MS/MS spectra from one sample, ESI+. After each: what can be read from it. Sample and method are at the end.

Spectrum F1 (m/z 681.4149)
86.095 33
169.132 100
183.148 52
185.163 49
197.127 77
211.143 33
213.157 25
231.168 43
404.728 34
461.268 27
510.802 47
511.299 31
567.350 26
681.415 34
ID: Ion formula probably C33H57N6O9+. Confidence 0.58. Retention time: 259 s.
Annotated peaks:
  m/z 86.095 C5H12N+
  m/z 169.132 C9H17N2O+
  m/z 183.148 C10H19N2O+
  m/z 185.163 C10H21N2O+
  m/z 197.127 C10H17N2O2+
  m/z 211.143 C11H19N2O2+
  m/z 213.157 C11H21N2O2+
  m/z 231.168 C11H23N2O3+
  m/z 681.415 precursor

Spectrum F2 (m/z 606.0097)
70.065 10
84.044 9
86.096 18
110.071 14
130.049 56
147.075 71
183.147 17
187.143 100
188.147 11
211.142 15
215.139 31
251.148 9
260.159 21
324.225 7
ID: Fragments with one fitting formula: 86.096 C5H12N+, 70.065 C4H8N+. Commonly read as 86.096 (leucine or isoleucine immonium), though other structures fit. Formula: undetermined. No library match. Retention time: 269 s.

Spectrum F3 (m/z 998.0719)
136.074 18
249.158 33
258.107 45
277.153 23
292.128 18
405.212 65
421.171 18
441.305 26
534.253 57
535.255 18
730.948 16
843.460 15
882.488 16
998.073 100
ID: Formula: undetermined. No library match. Retention time: 270 s.

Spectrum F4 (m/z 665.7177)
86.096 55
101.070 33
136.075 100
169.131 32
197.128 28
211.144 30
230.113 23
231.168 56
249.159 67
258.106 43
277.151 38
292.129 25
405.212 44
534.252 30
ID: Fragments with one fitting formula: 101.070 C4H9N2O+, 86.096 C5H12N+. Commonly read as 86.096 (leucine or isoleucine immonium), though other structures fit. Formula: undetermined. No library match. Retention time: 270 s.

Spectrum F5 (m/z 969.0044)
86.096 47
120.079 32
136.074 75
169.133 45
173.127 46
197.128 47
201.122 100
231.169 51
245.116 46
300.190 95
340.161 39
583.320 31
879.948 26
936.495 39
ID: Fragments with one fitting formula: 86.096 C5H12N+. Commonly read as 86.096 (leucine or isoleucine immonium), though other structures fit. Formula: undetermined. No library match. Retention time: 280 s.

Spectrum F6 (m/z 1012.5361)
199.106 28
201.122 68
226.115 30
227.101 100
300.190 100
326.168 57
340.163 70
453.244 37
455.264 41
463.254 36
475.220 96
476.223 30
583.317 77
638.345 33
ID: Formula: undetermined. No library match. Retention time: 300 s.

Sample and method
Source: Mus musculus
MS platform: impact
Method: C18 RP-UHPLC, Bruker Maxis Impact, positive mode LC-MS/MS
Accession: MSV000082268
